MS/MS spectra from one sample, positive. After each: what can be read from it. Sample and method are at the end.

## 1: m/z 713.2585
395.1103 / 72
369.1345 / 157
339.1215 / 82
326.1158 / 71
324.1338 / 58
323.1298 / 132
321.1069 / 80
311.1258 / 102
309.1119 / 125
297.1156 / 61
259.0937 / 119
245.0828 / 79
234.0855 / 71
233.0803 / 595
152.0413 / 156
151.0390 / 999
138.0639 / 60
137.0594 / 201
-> Tentative composition C40H41O12+. tR 190 s.
Assigned peaks: 137.0594 C8H9O2+; 151.0390 C8H7O3+; 233.0803 C13H13O4+; 309.1119 C19H17O4+; 369.1345 C21H21O6+

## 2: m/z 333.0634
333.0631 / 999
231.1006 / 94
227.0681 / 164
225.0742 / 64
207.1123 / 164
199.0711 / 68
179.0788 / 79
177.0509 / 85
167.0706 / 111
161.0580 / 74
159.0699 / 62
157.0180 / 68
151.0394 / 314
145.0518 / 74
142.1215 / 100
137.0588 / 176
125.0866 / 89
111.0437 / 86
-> Tentatively Sulfadoxine, COc1ncnc(NS(=O)(=O)c2ccc(N)cc2)c1OC (C12H14N4O4S, [M+Na]+). A better scan would help confirm this. tR 176 s.
Assigned peaks: 111.0437 C6H7O2+; 137.0588 C6H7N3O+•; 151.0394 C8H7O3+ (loss of C4H7N4NaOS); 157.0180 C4H5N4OS+ (loss of C8H9NaO3); 159.0699 C5H11N4S+ (loss of C7H3NaO4); 161.0580 C8H10NaO2+ (loss of C4H4N4O2S); 167.0706 C9H11O3+ (loss of C3H3N4NaOS); 177.0509 C6H8N3NaO2+•; 199.0711 C8H11N2O4+ (loss of C4H3N2NaS); 225.0742 C10H10N4NaO+ (loss of C2H4O3S); 231.1006 C12H13N3O2+•; 333.0631 C12H14N4NaO4S+ (precursor)
Chance of each structure for C12H14N4O4S [M+Na]+: 0.54 Sulfadoxine, COc1ncnc(NS(=O)(=O)c2ccc(N)cc2)c1OC; 0.04 Sulfadimethoxine, COc1cc(NS(=O)(=O)c2ccc(N)cc2)nc(OC)n1; 0.42 something else

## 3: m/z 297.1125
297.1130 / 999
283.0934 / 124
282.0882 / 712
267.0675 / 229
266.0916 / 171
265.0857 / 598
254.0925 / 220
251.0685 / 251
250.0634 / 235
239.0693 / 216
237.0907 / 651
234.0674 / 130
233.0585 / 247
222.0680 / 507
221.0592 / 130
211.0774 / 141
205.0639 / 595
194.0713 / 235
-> C18H17O4+; most likely C18H16O4 as [M+H]+. No structure assigned. A better scan would help confirm this. tR 220 s.
Assigned peaks: 221.0592 C15H9O2+ (loss of C3H8O2); 222.0680 C15H10O2+•; 234.0674 C16H10O2+•; 237.0907 C16H13O2+ (loss of C2H4O2); 250.0634 C16H10O3+•; 265.0857 C17H13O3+ (loss of CH4O); 282.0882 C17H14O4+•; 297.1130 C18H17O4+ (precursor)
Chance of each structure for C18H16O4 [M+H]+: 0.35 5-(4-hydroxy-3-methoxyphenyl)-3-methoxynaphthalen-2-ol, COc1cc(-c2cccc3cc(O)c(OC)cc23)ccc1O; 0.08 8-(4-hydroxy-3-methoxyphenyl)-3-methoxynaphthalen-2-ol, COc1cc(-c2cccc3cc(OC)c(O)cc23)ccc1O; 0.06 COc1ccc(C=Cc2cc(OC)c3occc3c2)cc1O; 0.04 Dehydroxymethylailanthoidol, C=Cc1cc(OC)c2oc(-c3ccc(O)c(OC)c3)cc2c1; 0.47 something else

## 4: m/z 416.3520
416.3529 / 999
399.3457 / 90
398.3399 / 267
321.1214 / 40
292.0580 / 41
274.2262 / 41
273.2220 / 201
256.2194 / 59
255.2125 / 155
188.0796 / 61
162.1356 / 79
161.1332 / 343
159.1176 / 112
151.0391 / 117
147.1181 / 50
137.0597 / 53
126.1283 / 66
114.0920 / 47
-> Composition C27H46NO2+; not identified further. A better scan would help confirm this. tR 209 s.

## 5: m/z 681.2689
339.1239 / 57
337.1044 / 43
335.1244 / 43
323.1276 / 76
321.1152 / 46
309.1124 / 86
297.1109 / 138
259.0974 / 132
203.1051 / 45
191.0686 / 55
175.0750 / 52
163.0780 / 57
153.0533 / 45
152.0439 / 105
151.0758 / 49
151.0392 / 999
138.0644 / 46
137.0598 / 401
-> Tentatively Ramonanin B, (rel)-, C=C1C(c2ccc(O)c(OC)c2)OC(c2ccc(O)c(OC)c2)C12CCC1=C(C2)C(c2ccc(O)c(OC)c2)OC1c1ccc(O)c(OC)c1 (C40H40O10, [M+H]+). tR 222 s.
Assigned peaks: 137.0598 C8H9O2+; 151.0392 C8H7O3+; 151.0758 C9H11O2+; 175.0750 C11H11O2+; 259.0974 C15H15O4+; 309.1124 C19H17O4+; 323.1276 C20H19O4+; 339.1239 C20H19O5+
Chance of each structure for C40H40O10 [M+H]+: 0.66 Ramonanin B, (rel)-, C=C1C(c2ccc(O)c(OC)c2)OC(c2ccc(O)c(OC)c2)C12CCC1=C(C2)C(c2ccc(O)c(OC)c2)OC1c1ccc(O)c(OC)c1; 0.34 something else

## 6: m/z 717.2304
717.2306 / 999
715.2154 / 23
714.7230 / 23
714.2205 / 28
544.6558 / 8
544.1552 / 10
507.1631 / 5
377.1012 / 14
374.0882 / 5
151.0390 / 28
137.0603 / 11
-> Composition C40H38NaO11+; not identified further. This ion alone may not settle the call. tR 210 s.

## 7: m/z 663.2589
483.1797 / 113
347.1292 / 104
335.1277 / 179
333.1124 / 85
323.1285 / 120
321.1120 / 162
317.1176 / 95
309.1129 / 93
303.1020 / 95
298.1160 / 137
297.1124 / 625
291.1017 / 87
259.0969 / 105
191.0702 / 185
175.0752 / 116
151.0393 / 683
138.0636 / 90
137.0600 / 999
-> Tentative composition C40H39O9+. tR 218 s.
Assigned peaks: 137.0600 C8H9O2+; 151.0393 C8H7O3+; 175.0752 C11H11O2+; 191.0702 C11H11O3+; 259.0969 C15H15O4+; 291.1017 C19H15O3+; 297.1124 C18H17O4+; 303.1020 C20H15O3+; 309.1129 C19H17O4+; 317.1176 C21H17O3+; 321.1120 C20H17O4+; 323.1285 C20H19O4+; 333.1124 C21H17O4+; 335.1277 C21H19O4+; 347.1292 C22H19O4+; 483.1797 C30H27O6+ (loss of C10H12O3)

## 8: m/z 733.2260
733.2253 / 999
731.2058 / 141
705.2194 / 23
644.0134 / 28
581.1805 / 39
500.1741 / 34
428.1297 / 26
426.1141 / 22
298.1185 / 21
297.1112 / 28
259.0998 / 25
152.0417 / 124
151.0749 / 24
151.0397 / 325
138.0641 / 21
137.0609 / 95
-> Tentative composition C40H38NaO12+. This ion alone may not settle the call. tR 213 s.
Assigned peaks: 137.0609 C8H9O2+; 151.0397 C8H7O3+; 151.0749 C9H11O2+; 297.1112 C16H18NaO4+; 733.2253 C40H38NaO12+ (precursor)

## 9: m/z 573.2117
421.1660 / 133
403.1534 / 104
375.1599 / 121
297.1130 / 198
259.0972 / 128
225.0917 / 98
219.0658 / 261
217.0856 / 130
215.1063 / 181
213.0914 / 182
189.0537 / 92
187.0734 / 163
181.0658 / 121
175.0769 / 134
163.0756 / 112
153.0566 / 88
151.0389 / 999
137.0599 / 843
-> Tentative composition C33H33O9+. tR 206 s.
Assigned peaks: 137.0599 C8H9O2+; 151.0389 C8H7O3+; 163.0756 C10H11O2+; 181.0658 C13H9O+; 213.0914 C14H13O2+; 215.1063 C14H15O2+; 217.0856 C13H13O3+; 219.0658 C12H11O4+; 225.0917 C15H13O2+; 259.0972 C15H15O4+; 297.1130 C18H17O4+; 375.1599 C24H23O4+ (loss of C9H10O5); 403.1534 C25H23O5+ (loss of C8H10O4); 421.1660 C25H25O6+ (loss of C8H8O3)

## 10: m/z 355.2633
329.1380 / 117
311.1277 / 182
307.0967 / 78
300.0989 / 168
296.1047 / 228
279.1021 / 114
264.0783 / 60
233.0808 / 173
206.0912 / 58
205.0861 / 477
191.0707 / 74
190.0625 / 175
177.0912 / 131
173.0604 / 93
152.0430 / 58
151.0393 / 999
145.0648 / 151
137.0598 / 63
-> Composition C24H35O2+; not identified further. A better scan would help confirm this. Much of the strong signal is not assigned to this ion. tR 192 s.

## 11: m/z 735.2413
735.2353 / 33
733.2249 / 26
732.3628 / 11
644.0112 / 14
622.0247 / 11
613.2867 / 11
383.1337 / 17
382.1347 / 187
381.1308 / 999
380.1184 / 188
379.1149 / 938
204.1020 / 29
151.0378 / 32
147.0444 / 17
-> Tentative composition C40H40NaO12+. tR 184 s.
Assigned peaks: 379.1149 C20H20NaO6+; 381.1308 C20H22NaO6+; 735.2353 C40H40NaO12+ (precursor)

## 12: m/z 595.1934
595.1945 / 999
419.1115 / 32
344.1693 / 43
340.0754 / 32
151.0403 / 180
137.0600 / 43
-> Tentative composition C33H32NaO9+. This ion alone may not settle the call. tR 206 s.

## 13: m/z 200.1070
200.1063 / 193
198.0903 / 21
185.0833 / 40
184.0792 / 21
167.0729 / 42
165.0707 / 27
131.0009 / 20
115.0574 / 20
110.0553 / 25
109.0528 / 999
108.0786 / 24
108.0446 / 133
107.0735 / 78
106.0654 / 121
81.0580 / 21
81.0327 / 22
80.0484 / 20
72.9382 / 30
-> [M+H]+ of C13H13NO; a weak lead is 3-(4-methylanilino)phenol, Cc1ccc(Nc2cccc(O)c2)cc1 or something close to it. Class: Benzene and substituted derivatives. tR 215 s.
Assigned peaks: 106.0654 C7H8N+ (loss of C6H6O); 108.0446 C6H6NO+ (loss of C7H8); 109.0528 C6H7NO+•; 200.1063 C13H14NO+ (precursor)

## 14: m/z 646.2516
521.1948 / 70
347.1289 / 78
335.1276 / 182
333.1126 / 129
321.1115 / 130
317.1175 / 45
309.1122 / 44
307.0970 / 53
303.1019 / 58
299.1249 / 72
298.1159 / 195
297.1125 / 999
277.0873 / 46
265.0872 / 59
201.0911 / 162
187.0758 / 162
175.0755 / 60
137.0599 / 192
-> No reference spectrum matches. No confident formula. tR 220 s.

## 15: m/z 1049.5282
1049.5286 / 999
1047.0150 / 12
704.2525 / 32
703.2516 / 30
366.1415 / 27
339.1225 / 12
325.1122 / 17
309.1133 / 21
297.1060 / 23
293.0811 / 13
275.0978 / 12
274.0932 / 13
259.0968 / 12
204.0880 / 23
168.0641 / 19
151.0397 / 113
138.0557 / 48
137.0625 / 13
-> C52H82NaO20+; most likely C52H82O20 as [M+Na]+. No structure assigned. This ion alone may not settle the call. tR 226 s.
Assigned peaks: 151.0397 C8H7O3+; 259.0968 C15H15O4+; 275.0978 C8H19O10+; 293.0811 C18H13O4+; 309.1133 C19H17O4+; 325.1122 C10H22NaO10+; 339.1225 C20H19O5+; 366.1415 C29H18+•; 1049.5286 C52H82NaO20+ (precursor)

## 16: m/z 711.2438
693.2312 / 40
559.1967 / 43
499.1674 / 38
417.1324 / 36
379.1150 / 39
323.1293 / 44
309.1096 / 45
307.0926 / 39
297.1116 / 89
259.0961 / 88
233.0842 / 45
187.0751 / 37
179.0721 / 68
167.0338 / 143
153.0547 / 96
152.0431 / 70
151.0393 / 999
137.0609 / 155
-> Tentative composition C40H39O12+. tR 199 s.
Assigned peaks: 137.0609 C8H9O2+; 151.0393 C8H7O3+; 153.0547 C8H9O3+; 167.0338 C8H7O4+; 259.0961 C15H15O4+; 297.1116 C18H17O4+; 323.1293 C20H19O4+; 559.1967 C32H31O9+ (loss of C8H8O3)

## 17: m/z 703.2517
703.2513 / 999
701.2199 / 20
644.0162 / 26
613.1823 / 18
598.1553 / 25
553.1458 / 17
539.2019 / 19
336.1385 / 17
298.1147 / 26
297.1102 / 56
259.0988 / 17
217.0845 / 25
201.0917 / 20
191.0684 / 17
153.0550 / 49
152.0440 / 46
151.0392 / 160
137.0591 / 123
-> Tentative composition C40H40NaO10+. tR 229 s.
Assigned peaks: 137.0591 C8H9O2+; 151.0392 C8H7O3+; 153.0550 C8H9O3+; 191.0684 C9H12NaO3+; 201.0917 C13H13O2+; 217.0845 C11H14NaO3+; 297.1102 C16H18NaO4+; 613.1823 C36H30NaO8+ (loss of C4H10O2); 703.2513 C40H40NaO10+ (precursor)
Chance of each structure for C40H40O10 [M+Na]+: 0.21 Ramonanin B, (rel)-, C=C1C(c2ccc(O)c(OC)c2)OC(c2ccc(O)c(OC)c2)C12CCC1=C(C2)C(c2ccc(O)c(OC)c2)OC1c1ccc(O)c(OC)c1; 0.79 something else

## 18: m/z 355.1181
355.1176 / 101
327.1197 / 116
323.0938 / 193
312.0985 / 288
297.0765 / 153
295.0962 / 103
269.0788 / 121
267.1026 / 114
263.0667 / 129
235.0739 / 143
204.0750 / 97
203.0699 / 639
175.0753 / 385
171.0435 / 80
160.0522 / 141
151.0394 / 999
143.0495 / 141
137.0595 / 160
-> C20H19O6+; most likely C20H18O6 as [M+H]+. No structure assigned. tR 218 s.
Assigned peaks: 137.0595 C8H9O2+; 143.0495 C10H7O+; 151.0394 C8H7O3+; 160.0522 C10H8O2+•; 171.0435 C11H7O2+ (loss of C9H12O4); 175.0753 C11H11O2+ (loss of C9H8O4); 203.0699 C12H11O3+ (loss of C8H8O3); 267.1026 C17H15O3+ (loss of C3H4O3); 295.0962 C18H15O4+ (loss of C2H4O2); 297.0765 C17H13O5+ (loss of C3H6O); 355.1176 C20H19O6+ (precursor)
Chance of each structure for C20H18O6 [M+H]+: 0.18 Preussidone, COc1cc(C2=CC(=O)C(C)(c3ccc(O)c(OC)c3)C2=O)ccc1O; 0.08 COc1cc(C2Oc3c(OC)cc(C=CC=O)cc3C2C=O)ccc1O; 0.05 COc1cc(C=C(C=O)C(C=O)=Cc2ccc(O)c(OC)c2)ccc1O; 0.03 COc1cc(-c2oc(-c3ccc(O)c(OC)c3)c(C=O)c2C)ccc1O (in silico); 0.66 something else

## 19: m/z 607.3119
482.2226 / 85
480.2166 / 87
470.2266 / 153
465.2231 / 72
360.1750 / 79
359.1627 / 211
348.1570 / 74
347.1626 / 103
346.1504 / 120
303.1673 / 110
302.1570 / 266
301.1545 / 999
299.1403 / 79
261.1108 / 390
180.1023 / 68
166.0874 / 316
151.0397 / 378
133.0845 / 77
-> C33H43N4O7+; most likely C33H42N4O7 as [M+H]+. No structure assigned. Class: Tetrapyrroles and derivatives. A better scan would help confirm this. tR 196 s.
Assigned peaks: 151.0397 C8H7O3+; 166.0874 C9H12NO2+; 180.1023 C10H14NO2+; 261.1108 C13H15N3O3+•; 299.1403 C17H19N2O3+; 301.1545 C17H21N2O3+; 303.1673 C12H23N4O5+; 347.1626 C21H21N3O2+•; 348.1570 C17H22N3O5+; 359.1627 C22H21N3O2+•; 480.2166 C31H30NO4+ (loss of C2H13N3O3)

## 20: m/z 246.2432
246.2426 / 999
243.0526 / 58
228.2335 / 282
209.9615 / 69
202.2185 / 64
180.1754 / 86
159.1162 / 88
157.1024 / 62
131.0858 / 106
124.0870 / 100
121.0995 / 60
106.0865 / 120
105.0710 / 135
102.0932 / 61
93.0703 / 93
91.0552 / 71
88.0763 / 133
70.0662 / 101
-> Composition C14H32NO2+; not identified further. tR 190 s.

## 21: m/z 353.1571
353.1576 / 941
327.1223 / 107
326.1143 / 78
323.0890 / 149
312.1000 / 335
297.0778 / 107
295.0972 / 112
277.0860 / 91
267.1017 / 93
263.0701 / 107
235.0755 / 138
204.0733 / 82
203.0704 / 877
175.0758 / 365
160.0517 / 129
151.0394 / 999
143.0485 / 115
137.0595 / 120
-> Reads as calcium adduct ion (CaC16H29N2O2S+). tR 216 s.

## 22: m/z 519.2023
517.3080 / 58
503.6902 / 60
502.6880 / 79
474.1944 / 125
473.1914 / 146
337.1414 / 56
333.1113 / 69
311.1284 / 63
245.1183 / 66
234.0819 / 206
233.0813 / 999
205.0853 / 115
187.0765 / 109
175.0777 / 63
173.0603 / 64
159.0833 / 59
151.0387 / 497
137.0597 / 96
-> Tentative composition C30H31O8+. tR 228 s.
Assigned peaks: 137.0597 C8H9O2+; 151.0387 C8H7O3+; 173.0603 C11H9O2+; 187.0765 C12H11O2+; 233.0813 C13H13O4+; 245.1183 C15H17O3+; 311.1284 C19H19O4+

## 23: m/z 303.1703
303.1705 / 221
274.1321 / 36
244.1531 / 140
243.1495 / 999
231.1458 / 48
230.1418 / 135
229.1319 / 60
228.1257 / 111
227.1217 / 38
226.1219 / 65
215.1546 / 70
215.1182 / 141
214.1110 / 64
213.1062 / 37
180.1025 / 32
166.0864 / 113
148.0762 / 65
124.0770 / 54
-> [M+H]+ of C17H22N2O3; a weak lead is CCC1=C(C)C(=O)NC1=Cc1[nH]c(C)c(CCC(=O)O)c1C or something close to it. Class: Tetrapyrroles and derivatives. tR 198 s.
Assigned peaks: 148.0762 C9H10NO+ (loss of C8H13NO2); 166.0864 C9H12NO2+ (loss of C8H11NO); 215.1182 C13H15N2O+ (loss of C4H8O2); 215.1546 C14H19N2+ (loss of C3H4O3); 228.1257 C14H16N2O+•; 230.1418 C14H18N2O+•; 243.1495 C15H19N2O+ (loss of C2H4O2); 303.1705 C17H23N2O3+ (precursor)
Chance of each structure for C17H22N2O3 [M+H]+: 0.20 CCC1=C(C)C(=O)NC1=Cc1[nH]c(C)c(CCC(=O)O)c1C; 0.04 CCC1=C(CC)C(=Cc2[nH]cc(CCC(=O)O)c2C)NC1=O; 0.03 CCC1=C(C)C(=O)NC1=Cc1cc(C)c(CCCC(=O)O)[nH]1; 0.73 something else

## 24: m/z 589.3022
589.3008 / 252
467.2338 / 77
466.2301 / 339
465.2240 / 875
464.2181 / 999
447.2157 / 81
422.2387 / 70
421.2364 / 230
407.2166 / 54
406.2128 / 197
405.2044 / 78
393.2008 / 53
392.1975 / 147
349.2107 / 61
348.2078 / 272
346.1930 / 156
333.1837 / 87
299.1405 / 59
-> C33H41N4O6+; most likely C33H40N4O6 as [M+H]+. No structure assigned. Class: Tetrapyrroles and derivatives. tR 190 s.
Assigned peaks: 299.1405 C17H19N2O3+; 346.1930 C22H24N3O+; 348.2078 C22H26N3O+; 392.1975 C23H26N3O3+ (loss of C10H15NO3); 406.2128 C24H28N3O3+ (loss of C9H13NO3); 421.2364 C25H31N3O3+•; 464.2181 C26H30N3O5+ (loss of C7H11NO); 589.3008 C33H41N4O6+ (precursor)
Chance of each structure for C33H40N4O6 [M+H]+: 0.13 CC=C1C(=CC2=NC(=Cc3[nH]c(CC4NC(=O)C(CC)=C4C)c(C)c3CCC(=O)O)C(CCC(=O)O)=C2C)NC(=O)C1C (in silico); 0.87 something else

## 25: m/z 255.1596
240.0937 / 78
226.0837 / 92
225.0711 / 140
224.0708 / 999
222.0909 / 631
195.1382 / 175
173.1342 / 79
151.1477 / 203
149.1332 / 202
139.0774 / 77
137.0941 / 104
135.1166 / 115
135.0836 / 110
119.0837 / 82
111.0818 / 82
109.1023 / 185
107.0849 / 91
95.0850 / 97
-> Composition C14H23O4+; not identified further. A better scan would help confirm this. Much of the strong signal is not assigned to this ion. tR 212 s.
